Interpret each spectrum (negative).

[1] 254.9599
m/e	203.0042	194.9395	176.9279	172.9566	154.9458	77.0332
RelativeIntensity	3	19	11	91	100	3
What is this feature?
Reads as inorganic or metal-containing ion. The spectrum may be mixed. Observed at 8.2 min. Collision energy 30.

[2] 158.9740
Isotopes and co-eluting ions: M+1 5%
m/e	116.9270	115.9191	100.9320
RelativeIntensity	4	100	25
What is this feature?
Reads as inorganic or metal-containing ion. Observed at 8.0 min. Collision energy 30.

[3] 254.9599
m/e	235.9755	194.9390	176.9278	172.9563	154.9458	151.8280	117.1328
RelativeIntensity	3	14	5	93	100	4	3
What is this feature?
Reads as inorganic or metal-containing ion. The spectrum may be mixed. Observed at 8.0 min. Collision energy 30.

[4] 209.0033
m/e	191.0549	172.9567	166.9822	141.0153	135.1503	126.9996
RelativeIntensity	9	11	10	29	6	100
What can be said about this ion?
Probably not a sample metabolite as such: salt cluster ion, C5H7O6Na2-. This scan alone may not settle the call. The spectrum may be mixed. Observed at 8.0 min. Collision energy 30.

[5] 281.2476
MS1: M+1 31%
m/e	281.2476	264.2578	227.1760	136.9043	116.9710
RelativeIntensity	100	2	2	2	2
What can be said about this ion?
Composition C18H33O2-; not identified further. This scan alone may not settle the call. Observed at 8.0 min. Collision energy 30.

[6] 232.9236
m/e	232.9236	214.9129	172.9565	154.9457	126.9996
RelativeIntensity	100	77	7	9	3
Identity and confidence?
Reads as inorganic or metal-containing ion. Observed at 8.1 min. Collision energy 30.

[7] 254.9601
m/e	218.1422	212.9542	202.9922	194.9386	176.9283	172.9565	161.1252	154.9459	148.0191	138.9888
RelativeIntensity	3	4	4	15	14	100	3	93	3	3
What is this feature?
Reads as inorganic or metal-containing ion. The spectrum may be mixed. Observed at 8.1 min. Collision energy 30.

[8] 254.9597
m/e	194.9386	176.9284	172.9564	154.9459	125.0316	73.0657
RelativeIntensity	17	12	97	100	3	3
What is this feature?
Reads as inorganic or metal-containing ion. The spectrum may be mixed. Observed at 8.1 min. Collision energy 30.

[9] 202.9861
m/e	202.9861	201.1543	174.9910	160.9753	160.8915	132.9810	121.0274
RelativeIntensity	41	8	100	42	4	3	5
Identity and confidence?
Losses from the precursor: CO to 174.9910, C2H2O to 160.9753. Observed at 8.2 min. Collision energy 30.

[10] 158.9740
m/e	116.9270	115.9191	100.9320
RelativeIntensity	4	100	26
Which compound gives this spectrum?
Reads as inorganic or metal-containing ion. Observed at 8.0 min. Collision energy 30.

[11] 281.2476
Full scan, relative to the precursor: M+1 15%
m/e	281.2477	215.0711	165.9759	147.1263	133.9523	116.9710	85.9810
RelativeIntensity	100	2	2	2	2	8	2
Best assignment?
Composition C18H33O2-; not identified further. This scan alone may not settle the call. Observed at 8.2 min. Collision energy 30.

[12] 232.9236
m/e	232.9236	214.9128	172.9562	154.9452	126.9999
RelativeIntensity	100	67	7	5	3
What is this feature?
Reads as inorganic or metal-containing ion. Observed at 8.0 min. Collision energy 30.

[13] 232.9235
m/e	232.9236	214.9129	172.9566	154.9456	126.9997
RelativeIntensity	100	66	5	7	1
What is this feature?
Reads as inorganic or metal-containing ion. Observed at 8.0 min. Collision energy 30.

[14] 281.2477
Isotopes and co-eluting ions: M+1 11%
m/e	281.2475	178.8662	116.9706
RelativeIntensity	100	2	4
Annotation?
Composition C18H33O2-; not identified further. This scan alone may not settle the call. Observed at 8.0 min. Collision energy 30.

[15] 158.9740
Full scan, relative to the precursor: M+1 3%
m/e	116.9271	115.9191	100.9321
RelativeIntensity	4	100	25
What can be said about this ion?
Reads as inorganic or metal-containing ion. Observed at 8.2 min. Collision energy 30.

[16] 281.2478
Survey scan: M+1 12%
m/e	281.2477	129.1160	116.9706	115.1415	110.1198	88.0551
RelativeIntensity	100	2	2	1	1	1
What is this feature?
Composition C18H33O2-; not identified further. This scan alone may not settle the call. Observed at 8.1 min. Collision energy 30.

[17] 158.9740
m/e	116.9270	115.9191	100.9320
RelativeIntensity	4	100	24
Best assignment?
Reads as inorganic or metal-containing ion. Observed at 8.1 min. Collision energy 30.

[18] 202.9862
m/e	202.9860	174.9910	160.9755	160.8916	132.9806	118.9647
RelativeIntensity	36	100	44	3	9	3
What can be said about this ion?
Losses from the precursor: CO to 174.9910, C2H2O to 160.9755. Observed at 8.1 min. Collision energy 30.

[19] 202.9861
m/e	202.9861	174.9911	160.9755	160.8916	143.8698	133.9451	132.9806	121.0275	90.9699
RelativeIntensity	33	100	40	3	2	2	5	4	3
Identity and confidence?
Losses from the precursor: CO to 174.9911, C2H2O to 160.9755. Candidate ion formulas, none certain: C6H4ClN2O4- 0.13. Observed at 8.3 min. Collision energy 30.

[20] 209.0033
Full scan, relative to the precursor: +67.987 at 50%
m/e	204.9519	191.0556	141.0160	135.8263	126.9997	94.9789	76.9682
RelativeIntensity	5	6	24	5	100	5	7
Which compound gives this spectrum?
Probably not a sample metabolite as such: salt cluster ion, C5H7O6Na2-. This scan alone may not settle the call. Observed at 8.3 min. Collision energy 30.

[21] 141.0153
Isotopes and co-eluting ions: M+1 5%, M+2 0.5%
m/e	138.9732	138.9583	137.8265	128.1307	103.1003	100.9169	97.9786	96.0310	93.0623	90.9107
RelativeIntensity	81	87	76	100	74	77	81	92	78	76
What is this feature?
Reads as inorganic or metal-containing ion. Observed at 8.0 min. Collision energy 30.

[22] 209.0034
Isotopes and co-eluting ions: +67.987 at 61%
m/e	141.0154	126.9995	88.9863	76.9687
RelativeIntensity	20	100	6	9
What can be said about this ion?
Probably not a sample metabolite as such: salt cluster ion, C5H7O6Na2-. This scan alone may not settle the call. Observed at 8.2 min. Collision energy 30.

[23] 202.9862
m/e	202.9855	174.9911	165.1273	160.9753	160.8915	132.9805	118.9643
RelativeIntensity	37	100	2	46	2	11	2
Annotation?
Losses from the precursor: CO to 174.9911, C2H2O to 160.9753. Observed at 8.1 min. Collision energy 30.

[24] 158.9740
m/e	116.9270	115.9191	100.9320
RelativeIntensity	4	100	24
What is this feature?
Reads as inorganic or metal-containing ion. Observed at 8.0 min. Collision energy 30.

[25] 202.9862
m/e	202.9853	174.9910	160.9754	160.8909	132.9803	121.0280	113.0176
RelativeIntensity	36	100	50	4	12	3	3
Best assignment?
Losses from the precursor: CO to 174.9910, C2H2O to 160.9754. Observed at 8.2 min. Collision energy 30.

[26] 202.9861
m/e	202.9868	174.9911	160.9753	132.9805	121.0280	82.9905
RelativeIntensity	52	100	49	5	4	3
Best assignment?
Losses from the precursor: CO to 174.9911, C2H2O to 160.9753. Observed at 8.1 min. Collision energy 30.

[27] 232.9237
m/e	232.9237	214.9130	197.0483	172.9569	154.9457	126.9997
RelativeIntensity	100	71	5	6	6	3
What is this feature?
Reads as inorganic or metal-containing ion. Observed at 8.1 min. Collision energy 30.

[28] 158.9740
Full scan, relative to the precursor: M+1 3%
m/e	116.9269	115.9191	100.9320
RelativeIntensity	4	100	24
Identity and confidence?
Reads as inorganic or metal-containing ion. Observed at 8.1 min. Collision energy 30.

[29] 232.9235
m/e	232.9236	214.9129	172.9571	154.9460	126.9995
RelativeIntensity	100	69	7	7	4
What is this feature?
Reads as inorganic or metal-containing ion. Observed at 8.2 min. Collision energy 30.

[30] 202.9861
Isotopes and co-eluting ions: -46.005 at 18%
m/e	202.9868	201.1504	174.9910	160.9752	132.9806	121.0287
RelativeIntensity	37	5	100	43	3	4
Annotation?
Losses from the precursor: CO to 174.9910, C2H2O to 160.9752. Observed at 8.0 min. Collision energy 30.

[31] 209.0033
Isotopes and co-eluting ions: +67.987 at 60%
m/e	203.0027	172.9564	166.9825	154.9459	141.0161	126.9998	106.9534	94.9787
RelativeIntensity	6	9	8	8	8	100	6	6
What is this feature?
Probably not a sample metabolite as such: salt cluster ion, C5H7O6Na2-. This scan alone may not settle the call. Observed at 8.1 min. Collision energy 30.

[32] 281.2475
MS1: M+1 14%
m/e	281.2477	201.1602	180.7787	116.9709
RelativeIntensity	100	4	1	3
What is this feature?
Composition C18H33O2-; not identified further. This scan alone may not settle the call. Observed at 8.2 min. Collision energy 30.

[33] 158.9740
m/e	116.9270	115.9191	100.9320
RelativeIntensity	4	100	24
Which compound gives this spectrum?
Reads as inorganic or metal-containing ion. Observed at 8.2 min. Collision energy 30.

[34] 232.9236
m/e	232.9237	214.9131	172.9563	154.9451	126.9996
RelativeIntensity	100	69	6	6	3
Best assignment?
Reads as inorganic or metal-containing ion. Observed at 8.1 min. Collision energy 30.

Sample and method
Species: Homo sapiens
Instrument: Thermo Q Exactive Plus Orbitrap
Study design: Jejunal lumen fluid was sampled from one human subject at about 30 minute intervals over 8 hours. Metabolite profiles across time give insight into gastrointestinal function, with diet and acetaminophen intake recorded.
Method: CSH, negative mode
Material: jejunum lumen supernatant
Time: time point 19
This injection: factor: Time point 19
Project: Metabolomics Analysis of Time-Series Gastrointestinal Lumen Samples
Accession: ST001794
